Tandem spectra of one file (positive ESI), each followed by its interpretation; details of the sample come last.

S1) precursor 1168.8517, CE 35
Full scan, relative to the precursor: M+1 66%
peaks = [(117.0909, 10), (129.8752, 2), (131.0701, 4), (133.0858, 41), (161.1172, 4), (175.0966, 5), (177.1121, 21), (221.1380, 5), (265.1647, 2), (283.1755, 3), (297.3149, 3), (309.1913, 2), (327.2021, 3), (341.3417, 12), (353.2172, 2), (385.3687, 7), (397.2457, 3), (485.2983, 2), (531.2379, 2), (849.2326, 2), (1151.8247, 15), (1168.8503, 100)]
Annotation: Ion C58H122NO21+, likely [M+NH4]+ of C58H118O21; structure open. RT 193 s.
Chance of each structure for C58H118O21 [M+NH4]+: CCCCCCCCCCCCCCCCCCOCCOCCOCCOCCOCCOCCOCCOCCOCCOCCOCCOCCOCCOCCOCCOCCOCCOCCOCCOCCO 27%; not listed 73%
Fragment ions: 117.0909 = C6H13O2+; 131.0701 = C6H11O3+; 161.1172 = C8H17O3+; 175.0966 = C8H15O4+; 177.1121 = C8H17O4+; 221.1380 = C10H21O5+; 265.1647 = C12H25O6+; 283.1755 = C12H27O7+; 297.3149 = C20H41O+; 309.1913 = C14H29O7+; 327.2021 = C14H31O8+; 341.3417 = C22H45O2+; 353.2172 = C16H33O8+; 385.3687 = C24H49O3+; 1151.8247 = C58H119O21+ (loss of NH3); 1168.8503 = C58H122NO21+ precursor

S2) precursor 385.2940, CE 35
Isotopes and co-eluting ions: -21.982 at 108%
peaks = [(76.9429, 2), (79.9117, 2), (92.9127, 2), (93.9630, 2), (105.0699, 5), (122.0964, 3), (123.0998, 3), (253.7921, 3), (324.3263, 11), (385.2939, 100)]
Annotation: By mass alone: 122.0964 C8H12N+, 105.0699 C8H9+. No confident formula. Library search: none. RT 193 s.

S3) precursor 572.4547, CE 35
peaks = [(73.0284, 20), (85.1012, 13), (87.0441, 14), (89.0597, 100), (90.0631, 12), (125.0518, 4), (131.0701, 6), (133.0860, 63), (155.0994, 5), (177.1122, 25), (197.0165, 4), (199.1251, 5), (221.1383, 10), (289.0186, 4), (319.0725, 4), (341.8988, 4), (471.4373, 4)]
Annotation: By mass alone: 131.0701 C6H11O3+, 89.0597 C4H9O2+, 87.0441 C4H7O2+, 85.1012 C6H13+, 73.0284 C3H5O2+. Tentative formulas, best first: C32H62NO7+ (67% of fragment height). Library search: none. RT 194 s.

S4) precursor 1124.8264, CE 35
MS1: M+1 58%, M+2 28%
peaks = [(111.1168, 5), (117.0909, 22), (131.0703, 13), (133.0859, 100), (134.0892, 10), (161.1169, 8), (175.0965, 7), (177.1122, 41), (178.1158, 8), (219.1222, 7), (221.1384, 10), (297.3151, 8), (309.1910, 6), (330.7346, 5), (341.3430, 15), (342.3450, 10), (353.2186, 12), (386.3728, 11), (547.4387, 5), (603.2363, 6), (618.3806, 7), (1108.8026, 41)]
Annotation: Tentatively CCCCCCCCCCCCCCCCCCOCCOCCOCCOCCOCCOCCOCCOCCOCCOCCOCCOCCOCCOCCOCCOCCOCCOCCOCCO or a related isomer (C56H114O20, [M+NH4]+). RT 194 s.
Chance of each structure for C56H114O20 [M+NH4]+: CCCCCCCCCCCCCCCCCCOCCOCCOCCOCCOCCOCCOCCOCCOCCOCCOCCOCCOCCOCCOCCOCCOCCOCCOCCO 46%; not listed 54%
Fragment ions: 111.1168 = C8H15+; 117.0909 = C6H13O2+; 131.0703 = C6H11O3+; 161.1169 = C8H17O3+; 175.0965 = C8H15O4+; 177.1122 = C8H17O4+; 219.1222 = C10H19O5+; 221.1384 = C10H21O5+; 297.3151 = C20H41O+; 309.1910 = C14H29O7+; 353.2186 = C19H31NO5+•

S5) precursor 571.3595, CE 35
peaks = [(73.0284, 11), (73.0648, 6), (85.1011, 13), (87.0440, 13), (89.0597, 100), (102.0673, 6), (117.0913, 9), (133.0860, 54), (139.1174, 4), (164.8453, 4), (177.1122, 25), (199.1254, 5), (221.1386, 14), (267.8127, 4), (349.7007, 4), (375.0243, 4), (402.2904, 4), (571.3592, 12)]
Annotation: By mass alone: 117.0913 C6H13O2+, 89.0597 C4H9O2+, 87.0440 C4H7O2+, 85.1011 C6H13+, 73.0648 C4H9O+, 73.0284 C3H5O2+. Tentative formulas, best first: C32H52NaO7+ (79% of fragment height). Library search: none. The spectrum may be mixed. RT 194 s.

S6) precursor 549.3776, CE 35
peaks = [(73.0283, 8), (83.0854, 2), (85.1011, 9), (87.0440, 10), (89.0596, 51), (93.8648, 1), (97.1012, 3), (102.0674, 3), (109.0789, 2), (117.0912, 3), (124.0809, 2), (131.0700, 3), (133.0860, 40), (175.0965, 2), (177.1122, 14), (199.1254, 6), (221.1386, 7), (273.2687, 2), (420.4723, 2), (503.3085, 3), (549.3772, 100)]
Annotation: Tentative composition C30H54NaO7+. The spectrum may be mixed. RT 194 s.
Fragment ions: 73.0283 = C3H5O2+; 83.0854 = C6H11+; 85.1011 = C6H13+; 87.0440 = C4H7O2+; 97.1012 = C7H13+; 117.0912 = C6H13O2+; 131.0700 = C6H11O3+; 175.0965 = C8H15O4+; 549.3772 = C30H54NaO7+ precursor

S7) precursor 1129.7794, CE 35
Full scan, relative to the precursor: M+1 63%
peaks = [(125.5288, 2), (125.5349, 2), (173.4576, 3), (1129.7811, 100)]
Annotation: Tentative composition C56H114NaO20+. This ion alone may not settle the call. RT 195 s.

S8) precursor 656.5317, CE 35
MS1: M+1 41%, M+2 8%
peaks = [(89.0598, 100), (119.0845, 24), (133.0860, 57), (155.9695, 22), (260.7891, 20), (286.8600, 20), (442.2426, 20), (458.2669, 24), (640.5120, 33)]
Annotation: Tentative composition C34H74NO10+. RT 195 s.

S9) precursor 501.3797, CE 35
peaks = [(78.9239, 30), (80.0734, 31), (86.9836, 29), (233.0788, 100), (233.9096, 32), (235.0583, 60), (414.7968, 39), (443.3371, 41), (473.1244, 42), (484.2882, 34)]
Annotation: Composition C28H53O7+; not identified further. This ion alone may not settle the call. The spectrum may be mixed. RT 196 s.

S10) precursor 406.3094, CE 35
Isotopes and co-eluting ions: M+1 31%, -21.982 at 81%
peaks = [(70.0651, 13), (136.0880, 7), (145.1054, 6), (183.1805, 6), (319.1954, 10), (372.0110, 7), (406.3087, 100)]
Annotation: Composition C26H41NNaO+; not identified further. This ion alone may not settle the call. RT 196 s.

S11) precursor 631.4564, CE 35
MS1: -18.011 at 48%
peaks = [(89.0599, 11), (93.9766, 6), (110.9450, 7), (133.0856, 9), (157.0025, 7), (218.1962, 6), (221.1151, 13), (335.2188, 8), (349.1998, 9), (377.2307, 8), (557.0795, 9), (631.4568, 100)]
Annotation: Ion C36H64NaO7+, likely [M+Na]+ of C36H64O7; structure open. A better scan would help confirm this. RT 196 s.
Chance of each structure for C36H64O7 [M+Na]+: CCCCCCC(O)CC=CCCCCCCCC(=O)OOC(=O)C(=O)CCCCCCC=CCC(O)CCCCCC 8%; CCCCCCCCC1OC1CCCCCCCC(=O)OOC(=O)CCCCCCCC1OC1CC1OC1CCCCC (in silico) 5%; not listed 87%
Fragment ions: 221.1151 = C11H18NaO3+; 335.2188 = C18H32NaO4+; 377.2307 = C20H34NaO5+; 631.4568 = C36H64NaO7+ precursor

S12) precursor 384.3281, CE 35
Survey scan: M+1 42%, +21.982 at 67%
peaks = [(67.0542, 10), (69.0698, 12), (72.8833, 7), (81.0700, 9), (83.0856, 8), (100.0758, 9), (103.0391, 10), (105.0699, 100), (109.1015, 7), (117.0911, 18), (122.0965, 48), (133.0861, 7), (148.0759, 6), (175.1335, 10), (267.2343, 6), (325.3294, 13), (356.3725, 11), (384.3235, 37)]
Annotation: Tentatively the lipid FA 18:2 amide of phenethylamine (C26H41NO, [M+H]+). RT 196 s.
Fragment ions: 67.0542 = C5H7+; 69.0698 = C5H9+; 81.0700 = C6H9+; 83.0856 = C6H11+; 100.0758 = C5H10NO+; 105.0699 = C8H9+; 109.1015 = C8H13+; 122.0965 = C8H12N+; 148.0759 = C9H10NO+; 384.3235 = C26H42NO+ precursor

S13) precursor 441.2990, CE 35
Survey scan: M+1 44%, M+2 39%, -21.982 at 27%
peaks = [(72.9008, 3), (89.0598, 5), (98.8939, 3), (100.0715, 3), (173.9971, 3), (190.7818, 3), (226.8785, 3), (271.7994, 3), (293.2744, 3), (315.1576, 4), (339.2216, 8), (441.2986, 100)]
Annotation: Composition C26H42NaO4+; not identified further. This ion alone may not settle the call. RT 197 s.

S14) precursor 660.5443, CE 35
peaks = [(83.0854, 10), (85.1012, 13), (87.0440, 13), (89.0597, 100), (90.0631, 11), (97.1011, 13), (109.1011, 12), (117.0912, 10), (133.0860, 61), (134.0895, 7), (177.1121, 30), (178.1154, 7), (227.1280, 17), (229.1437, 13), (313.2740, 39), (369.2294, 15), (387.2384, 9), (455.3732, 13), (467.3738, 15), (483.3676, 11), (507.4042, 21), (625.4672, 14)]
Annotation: Tentative composition C37H74NO8+. RT 197 s.
Fragment ions: 83.0854 = C6H11+; 85.1012 = C6H13+; 87.0440 = C4H7O2+; 97.1011 = C7H13+; 109.1011 = C8H13+; 117.0912 = C6H13O2+; 227.1280 = C12H19O4+; 229.1437 = C12H21O4+; 313.2740 = C19H37O3+; 455.3732 = C27H51O5+

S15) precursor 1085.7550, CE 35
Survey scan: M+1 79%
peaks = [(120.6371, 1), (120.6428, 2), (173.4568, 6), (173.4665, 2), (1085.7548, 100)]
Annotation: Tentative composition C54H110NaO19+. This ion alone may not settle the call. RT 198 s.

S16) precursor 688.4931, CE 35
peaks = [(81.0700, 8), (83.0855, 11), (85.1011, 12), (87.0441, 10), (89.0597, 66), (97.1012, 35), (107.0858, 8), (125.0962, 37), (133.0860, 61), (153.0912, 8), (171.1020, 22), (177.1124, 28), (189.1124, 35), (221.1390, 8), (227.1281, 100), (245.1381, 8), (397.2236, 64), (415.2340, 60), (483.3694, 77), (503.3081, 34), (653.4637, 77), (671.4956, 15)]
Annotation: By mass alone: 171.1020 C9H15O3+, 153.0912 C9H13O2+, 125.0962 C8H13O+, 107.0858 C8H11+, 97.1012 C7H13+, 89.0597 C4H9O2+, 87.0441 C4H7O2+, 85.1011 C6H13+, 83.0855 C6H11+, 81.0700 C6H9+. No confident formula. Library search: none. RT 198 s.

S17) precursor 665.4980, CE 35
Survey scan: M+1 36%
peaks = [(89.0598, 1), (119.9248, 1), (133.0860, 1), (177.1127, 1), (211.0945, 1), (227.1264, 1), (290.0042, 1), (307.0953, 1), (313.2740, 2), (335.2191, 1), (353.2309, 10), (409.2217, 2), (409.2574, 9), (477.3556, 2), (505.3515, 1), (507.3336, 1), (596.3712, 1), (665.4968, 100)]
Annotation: Ion C37H70NaO8+, likely [M+Na]+ of C37H70O8; structure open. RT 198 s.
Fragment ions: 211.0945 = C9H16NaO4+; 227.1264 = C10H20NaO4+; 313.2740 = C19H37O3+; 335.2191 = C18H32NaO4+; 353.2309 = C18H34NaO5+; 409.2574 = C21H38NaO6+; 477.3556 = C27H50NaO5+ (loss of C10H20O3); 505.3515 = C28H50NaO6+ (loss of C9H20O2); 665.4968 = C37H70NaO8+ precursor

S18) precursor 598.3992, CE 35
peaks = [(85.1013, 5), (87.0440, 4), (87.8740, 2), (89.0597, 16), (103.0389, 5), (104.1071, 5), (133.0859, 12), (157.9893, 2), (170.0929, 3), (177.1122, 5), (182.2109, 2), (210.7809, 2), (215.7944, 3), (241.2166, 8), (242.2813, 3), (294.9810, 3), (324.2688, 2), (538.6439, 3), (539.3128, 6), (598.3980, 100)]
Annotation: By mass alone: 104.1071 C5H14NO+, 103.0389 C4H7O3+, 89.0597 C4H9O2+, 87.0440 C4H7O2+, 85.1013 C6H13+. No confident formula. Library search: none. The spectrum may be mixed. RT 199 s.

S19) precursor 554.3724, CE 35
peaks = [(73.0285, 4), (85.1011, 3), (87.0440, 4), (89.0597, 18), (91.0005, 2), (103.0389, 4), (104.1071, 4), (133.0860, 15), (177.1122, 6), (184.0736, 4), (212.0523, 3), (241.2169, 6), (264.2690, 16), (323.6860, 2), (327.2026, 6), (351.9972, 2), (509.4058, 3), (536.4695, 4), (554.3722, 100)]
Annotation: By mass alone: 104.1071 C5H14NO+, 103.0389 C4H7O3+, 89.0597 C4H9O2+, 87.0440 C4H7O2+, 85.1011 C6H13+, 73.0285 C3H5O2+. No confident formula. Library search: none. The spectrum may be mixed. RT 199 s.

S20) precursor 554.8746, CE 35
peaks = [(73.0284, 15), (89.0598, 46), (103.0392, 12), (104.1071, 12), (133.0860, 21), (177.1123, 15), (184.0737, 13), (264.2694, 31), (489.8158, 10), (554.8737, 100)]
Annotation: By mass alone: 104.1071 C5H14NO+, 103.0392 C4H7O3+, 89.0598 C4H9O2+, 73.0284 C3H5O2+. No confident formula. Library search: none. The spectrum may be mixed. RT 199 s.

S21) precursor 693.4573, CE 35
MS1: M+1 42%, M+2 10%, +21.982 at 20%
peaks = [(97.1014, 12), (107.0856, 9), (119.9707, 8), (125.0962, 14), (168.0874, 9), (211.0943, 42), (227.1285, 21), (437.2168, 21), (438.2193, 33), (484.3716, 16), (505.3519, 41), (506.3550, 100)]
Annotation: Tentative composition C37H66NaO10+. RT 199 s.

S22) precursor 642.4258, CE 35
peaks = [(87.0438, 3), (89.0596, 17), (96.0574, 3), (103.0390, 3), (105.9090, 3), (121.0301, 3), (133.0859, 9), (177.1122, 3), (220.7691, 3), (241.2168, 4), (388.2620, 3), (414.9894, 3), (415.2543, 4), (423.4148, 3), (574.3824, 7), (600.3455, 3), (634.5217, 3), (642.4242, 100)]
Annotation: By mass alone: 103.0390 C4H7O3+, 89.0596 C4H9O2+, 87.0438 C4H7O2+. No confident formula. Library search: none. The spectrum may be mixed. RT 199 s.

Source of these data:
Sample origin: Homo sapiens
Mass spectrometer: Obitrap ID-X Tribrid
Time: 2-10 days (fresh, pre-placement)
Method: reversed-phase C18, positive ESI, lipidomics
Clinical group: deceased body donor
Decomposition stage: Fresh
Material: tibial bone
Title: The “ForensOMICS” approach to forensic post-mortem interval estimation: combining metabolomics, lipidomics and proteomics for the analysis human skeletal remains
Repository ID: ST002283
